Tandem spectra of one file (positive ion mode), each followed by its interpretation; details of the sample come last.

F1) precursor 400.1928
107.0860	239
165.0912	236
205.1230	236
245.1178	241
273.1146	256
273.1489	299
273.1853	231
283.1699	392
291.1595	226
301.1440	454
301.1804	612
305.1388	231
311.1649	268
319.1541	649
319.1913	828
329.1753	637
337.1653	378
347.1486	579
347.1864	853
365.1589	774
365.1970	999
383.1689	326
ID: Fragments with one fitting formula: 107.0860 C8H11+. It comes off at 232 s.

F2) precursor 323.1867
107.0861	419	C8H11+
119.0860	514	C9H11+
133.1016	516	C10H13+
135.0805	405	C9H11O+
145.1015	510	C11H13+
157.1011	449	C12H13+
159.1168	377	C12H15+
161.0963	417	C11H13O+
171.1169	553	C13H15+
217.1224	536	C14H17O2+
231.1385	668	C15H19O2+
241.1227	387	C16H17O2+
245.1181	415	C15H17O3+
245.1542	435	C16H21O2+
259.1331	765	C16H19O3+
259.1697	485	C17H23O2+
277.1440	588	C16H21O4+
287.1289	494
287.1647	620	C18H23O3+
305.1386	999
305.1750	771	C18H25O4+
323.1852	901	C18H27O5+ (precursor)
ID: Likely formula C18H26O5 ([M+H]+, ion C18H27O5+). (p = 0.71). It comes off at 234 s.

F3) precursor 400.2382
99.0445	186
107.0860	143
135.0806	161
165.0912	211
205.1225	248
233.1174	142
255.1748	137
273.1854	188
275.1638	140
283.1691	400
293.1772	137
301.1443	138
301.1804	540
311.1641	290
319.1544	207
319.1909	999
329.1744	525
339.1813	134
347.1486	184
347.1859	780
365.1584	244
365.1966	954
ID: Fragments with one fitting formula: 107.0860 C8H11+, 99.0445 C5H7O2+. It comes off at 234 s.

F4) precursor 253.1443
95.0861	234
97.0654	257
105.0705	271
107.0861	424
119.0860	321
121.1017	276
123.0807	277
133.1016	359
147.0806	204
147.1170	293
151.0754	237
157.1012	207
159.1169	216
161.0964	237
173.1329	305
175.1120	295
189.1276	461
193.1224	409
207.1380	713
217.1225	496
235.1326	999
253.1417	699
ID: Precursor loses C5H8O4 to 121.1017, C6H10O4 to 107.0861. Fragments with one fitting formula: 173.1329 C13H17+, 159.1169 C12H15+, 147.1170 C11H15+, 133.1016 C10H13+, 121.1017 C9H13+, 119.0860 C9H11+, 107.0861 C8H11+, 105.0705 C8H9+, 97.0654 C6H9O+, 95.0861 C7H11+. It comes off at 235 s.

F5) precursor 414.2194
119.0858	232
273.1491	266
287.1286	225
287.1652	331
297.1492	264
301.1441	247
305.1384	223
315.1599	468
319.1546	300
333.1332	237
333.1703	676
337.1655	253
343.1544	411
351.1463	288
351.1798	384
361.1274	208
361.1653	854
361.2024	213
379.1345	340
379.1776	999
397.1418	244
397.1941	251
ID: Precursor loses NH3 to 397.1941. Fragments with one fitting formula: 119.0858 C9H11+. It comes off at 236 s.

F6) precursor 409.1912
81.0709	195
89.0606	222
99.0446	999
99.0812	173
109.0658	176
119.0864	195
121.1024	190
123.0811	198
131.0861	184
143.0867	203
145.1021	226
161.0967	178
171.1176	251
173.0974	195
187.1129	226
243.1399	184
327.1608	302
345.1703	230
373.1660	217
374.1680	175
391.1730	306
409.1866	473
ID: Fragments with one fitting formula: 171.1176 C13H15+, 145.1021 C11H13+, 143.0867 C11H11+, 131.0861 C10H11+, 123.0811 C8H11O+, 121.1024 C9H13+, 119.0864 C9H11+, 109.0658 C7H9O+, 99.0812 C6H11O+, 99.0446 C5H7O2+, 89.0606 C4H9O2+, 81.0709 C6H9+. Commonly read as 89.0606 (polyethylene glycol unit), though other structures fit. It comes off at 236 s.

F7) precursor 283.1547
93.0707	144	C7H9+
95.0861	200	C7H11+
107.0861	240	C8H11+
119.0861	166	C9H11+
121.1016	168	C9H13+
123.0808	177	C8H11O+
133.1012	202	C10H13+
135.0809	185	C9H11O+
159.1168	196	C12H15+
163.0759	170	C10H11O2+
173.1326	170	C13H17+
177.0912	190	C11H13O2+
191.1063	151
205.1227	263	C13H17O2+
219.1378	391
223.1319	200
237.1477	152
247.1332	260	C15H19O3+
251.1268	184
265.1439	413	C15H21O4+
268.9787	999
283.1527	253	C15H23O5+ (precursor)
ID: Likely formula C15H22O5 ([M+H]+, ion C15H23O5+). (p = 0.84). It comes off at 237 s.

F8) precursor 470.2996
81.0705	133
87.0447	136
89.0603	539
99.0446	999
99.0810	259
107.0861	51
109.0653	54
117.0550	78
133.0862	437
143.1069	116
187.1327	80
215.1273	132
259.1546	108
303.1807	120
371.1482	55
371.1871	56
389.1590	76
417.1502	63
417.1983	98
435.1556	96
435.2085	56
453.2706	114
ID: Fragments with one fitting formula: 117.0550 C5H9O3+, 109.0653 C7H9O+, 107.0861 C8H11+, 99.0810 C6H11O+, 99.0446 C5H7O2+, 89.0603 C4H9O2+, 87.0447 C4H7O2+, 81.0705 C6H9+. Commonly read as 89.0603 (polyethylene glycol unit), though other structures fit. It comes off at 237 s.

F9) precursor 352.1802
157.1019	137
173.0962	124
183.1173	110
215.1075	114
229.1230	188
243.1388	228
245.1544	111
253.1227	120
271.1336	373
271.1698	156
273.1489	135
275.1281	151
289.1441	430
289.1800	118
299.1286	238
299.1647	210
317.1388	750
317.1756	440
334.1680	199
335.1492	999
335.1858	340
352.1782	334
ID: Probably not a sample metabolite as such: calcium adduct ion, CaC17H30NO4+. (p = 0.61). It comes off at 238 s.

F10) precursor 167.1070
79.0549	240	C6H7+
81.0706	392	C6H9+
84.9604	489
85.0654	82	C5H9O+
91.0548	173	C7H7+
93.0705	152	C7H9+
95.0861	62	C7H11+
97.0653	59	C6H9O+
97.1017	229	C7H13+
99.0446	27
102.9708	61
105.0704	88	C8H9+
107.0860	845	C8H11+
109.0652	999	C7H9O+
111.0809	33
121.1015	232	C9H13+
123.0808	86	C8H11O+
125.0964	463	C8H13O+
131.0858	267	C10H11+
139.1119	30
149.0963	270	C10H13O+
167.1068	579	C10H15O2+ (precursor)
ID: Likely formula C10H14O2 ([M+H]+, ion C10H15O2+). (p = 0.82). It comes off at 238 s.

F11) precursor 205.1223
105.0703	22	C8H9+
107.0860	16	C8H11+
117.0704	32	C9H9+
119.0494	30	C8H7O+
119.0861	21	C9H11+
121.1019	17	C9H13+
131.0859	30	C10H11+
135.1170	22	C10H15+
138.0189	18
144.0936	17	C11H12+•
145.0652	38	C10H9O+
145.1013	65	C11H13+
159.0808	21	C11H11O+
159.1171	101	C12H15+
163.0756	15	C10H11O2+
163.1119	40	C11H15O+
164.1073	112
177.0916	18	C11H13O2+
177.1279	27	C12H17O+
187.0760	18
187.1120	110	C13H15O+
205.1225	999	C13H17O2+ (precursor)
ID: The ion is C13H17O2+. (p = 1.00). It comes off at 239 s.

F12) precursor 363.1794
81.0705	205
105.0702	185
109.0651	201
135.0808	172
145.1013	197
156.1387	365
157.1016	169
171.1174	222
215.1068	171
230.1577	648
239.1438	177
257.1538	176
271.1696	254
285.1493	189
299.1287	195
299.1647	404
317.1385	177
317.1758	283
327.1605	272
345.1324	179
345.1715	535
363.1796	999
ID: Precursor loses 2 H2O to 327.1605, CH2O2 to 317.1758, C2H6O to 317.1385, CH2O2 + H2O to 299.1647. Fragments with one fitting formula: 171.1174 C13H15+, 157.1016 C12H13+, 145.1013 C11H13+, 135.0808 C9H11O+, 109.0651 C7H9O+, 105.0702 C8H9+, 81.0705 C6H9+. It comes off at 239 s.

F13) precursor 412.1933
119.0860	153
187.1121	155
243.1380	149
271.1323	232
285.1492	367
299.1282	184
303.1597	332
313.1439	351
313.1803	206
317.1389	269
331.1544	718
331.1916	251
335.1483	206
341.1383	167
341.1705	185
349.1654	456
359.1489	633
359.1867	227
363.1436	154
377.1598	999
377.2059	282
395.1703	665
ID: Formula candidates: C18H31NNaO8+ 0.98. If right, neutral C18H31NO8, [M+Na]+. Under C18H31NNaO8+: fragment formulas: 395.1703 C18H28NaO8+, 335.1483 C16H24NaO6+, 317.1389 C18H21O5+, 243.1380 C16H19O2+, 187.1121 C13H15O+, 119.0860 C9H11+. It comes off at 239 s.

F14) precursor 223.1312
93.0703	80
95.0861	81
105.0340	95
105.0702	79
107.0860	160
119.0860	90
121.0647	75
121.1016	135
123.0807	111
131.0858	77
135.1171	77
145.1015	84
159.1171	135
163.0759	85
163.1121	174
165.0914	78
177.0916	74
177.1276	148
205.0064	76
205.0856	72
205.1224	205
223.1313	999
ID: Precursor loses H2O to 205.1224. Fragments with one fitting formula: 159.1171 C12H15+, 145.1015 C11H13+, 135.1171 C10H15+, 131.0858 C10H11+, 105.0702 C8H9+, 95.0861 C7H11+. It comes off at 241 s.

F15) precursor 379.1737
93.0710	127	C7H9+
95.0864	117	C7H11+
107.0863	167	C8H11+
109.0656	121	C7H9O+
133.1016	155	C10H13+
145.1013	159	C11H13+
157.1019	181	C12H13+
171.1172	161	C13H15+
185.1338	145	C14H17+
209.1337	119	C16H17+
269.1551	198	C18H21O2+
273.1503	121	C17H21O3+
283.1351	119	C18H19O3+
297.1501	183	C19H21O3+
301.1447	131	C18H21O4+
315.1604	345	C19H23O4+
325.1442	125	C20H21O4+
333.1717	222	C19H25O5+
343.1556	257	C20H23O5+
361.1662	377	C20H25O6+
362.1687	116
379.1749	999	C20H27O7+ (precursor)
ID: Likely formula C20H26O7 ([M+H]+, ion C20H27O7+). This scan alone may not settle the call. (p = 0.84). It comes off at 242 s.

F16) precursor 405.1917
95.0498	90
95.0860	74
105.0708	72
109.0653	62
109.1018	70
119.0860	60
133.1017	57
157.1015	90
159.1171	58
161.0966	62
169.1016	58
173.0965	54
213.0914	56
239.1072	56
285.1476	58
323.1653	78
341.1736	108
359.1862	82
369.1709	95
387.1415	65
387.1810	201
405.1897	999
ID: Precursor loses 2 H2O to 369.1709, CH2O2 to 359.1862. Fragments with one fitting formula: 169.1016 C13H13+, 159.1171 C12H15+, 157.1015 C12H13+, 133.1017 C10H13+, 119.0860 C9H11+, 109.1018 C8H13+, 109.0653 C7H9O+, 105.0708 C8H9+, 95.0860 C7H11+, 95.0498 C6H7O+. It comes off at 242 s.

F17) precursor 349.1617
81.0706	448	C6H9+
93.0705	494	C7H9+
105.0703	544	C8H9+
107.0860	608	C8H11+
109.0653	459	C7H9O+
119.0861	735	C9H11+
121.1018	444	C9H13+
145.1013	630	C11H13+
149.0960	443	C10H13O+
157.1017	455	C12H13+
171.1171	514	C13H15+
187.1127	450	C13H15O+
227.1433	442	C16H19O+
245.1530	435	C14H22NaO2+
259.1335	446	C16H19O3+
269.1547	513
273.1487	524	C17H21O3+
287.1648	804
305.1760	520
315.1595	809
333.1338	539	C16H22NaO6+
333.1707	999
ID: Ion formula probably C17H26NaO6+. Another ion of the same compound would help confirm this. (p = 0.65). It comes off at 243 s.

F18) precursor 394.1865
107.0865	154	C8H11+
119.0863	151	C9H11+
121.0656	149	C8H9O+
183.1187	152
203.1079	159	C13H15O2+
243.1401	131	C16H19O2+
285.1494	231	C18H21O3+
295.1329	153	C19H19O3+
299.1296	131	C18H19O4+
313.1450	360	C19H21O4+
313.1815	188
315.1615	152	C19H23O4+
330.1787	132
331.1559	491	C19H23O5+
341.1393	362	C20H21O5+
341.1775	242
359.1501	762	C20H23O6+
359.1871	459
376.1800	177
377.1584	999
377.1984	211
394.1875	230	C20H28NO7+ (precursor)
ID: Likely formula C20H24O7 ([M+NH4]+, ion C20H28NO7+). (p = 0.95). It comes off at 244 s.

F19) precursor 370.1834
109.0654	185	C7H9O+
133.1015	183	C10H13+
145.1016	194	C11H13+
191.1071	199	C12H15O2+
243.1382	222
247.1338	189	C15H19O3+
261.1489	220
271.1340	198
271.1664	214
275.1285	263	C16H19O4+
275.1650	206
289.1437	437
289.1799	272
293.1387	220	C16H21O5+
299.1652	170
307.1543	629	C15H24NaO5+
317.1386	538
317.1758	405
335.1492	999
335.1864	655
353.1604	649
353.1969	234
ID: Ion formula probably C16H29NNaO7+. Another ion of the same compound would help confirm this. (p = 0.53). It comes off at 244 s.

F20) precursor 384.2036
119.0860	191	C9H11+
171.1168	158	C13H15+
229.1233	170
243.1393	242	C16H19O2+
257.1546	255	C17H21O2+
261.1487	169	C16H21O3+
275.1647	167	C17H23O3+
285.1496	367	C18H21O3+
289.1450	222	C17H21O4+
303.1237	176	C17H19O5+
303.1596	470	C18H23O4+
307.1553	203	C17H23O5+
313.1443	186	C19H21O4+
321.1329	212
321.1703	373	C18H25O5+
331.1544	615	C19H23O5+
331.1911	274
349.1281	260
349.1654	999	C19H25O6+
349.2014	207
367.1376	227
367.1756	602	C19H27O7+
ID: Likely formula C19H26O7 ([M+NH4]+, ion C19H30NO7+). This scan alone may not settle the call. (p = 0.81). It comes off at 245 s.

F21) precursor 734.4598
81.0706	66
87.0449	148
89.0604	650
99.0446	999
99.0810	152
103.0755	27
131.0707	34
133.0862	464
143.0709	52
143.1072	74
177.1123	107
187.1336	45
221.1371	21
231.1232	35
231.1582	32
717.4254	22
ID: Fragments with one fitting formula: 143.1072 C8H15O2+, 143.0709 C7H11O3+, 99.0810 C6H11O+, 99.0446 C5H7O2+, 89.0604 C4H9O2+, 87.0449 C4H7O2+, 81.0706 C6H9+. Commonly read as 89.0604 (polyethylene glycol unit), though other structures fit. Formula candidates: C39H64N3O10+ 0.12. It comes off at 248 s.

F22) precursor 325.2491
81.0705	70	C6H9+
93.0704	78	C7H9+
95.0861	94	C7H11+
107.0859	70	C8H11+
109.1018	165	C8H13+
119.0860	99	C9H11+
121.1015	105	C9H13+
133.1017	100	C10H13+
145.1014	75	C11H13+
147.1172	97	C11H15+
154.1229	999	C9H16NO+
159.1169	82	C12H15+
161.0961	85	C11H13O+
171.1494	563	C9H19N2O+
175.1119	123	C12H15O+
255.1749	120
261.1494	71
272.2005	99
273.1852	245
290.2117	162	C18H28NO2+
307.1544	94
325.2491	106	C18H33N2O3+ (precursor)
ID: Likely formula C18H32N2O3 ([M+H]+, ion C18H33N2O3+). This scan alone may not settle the call. (p = 0.77). It comes off at 249 s.

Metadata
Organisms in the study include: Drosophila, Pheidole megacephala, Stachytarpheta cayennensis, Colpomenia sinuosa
MS platform: Q Exactive
Method: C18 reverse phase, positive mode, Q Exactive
Material: seawater dissolved organic matter
Extract: methanol (100%)
Latitude and longitude as deposited: 21.64 N, 158.07 W
Data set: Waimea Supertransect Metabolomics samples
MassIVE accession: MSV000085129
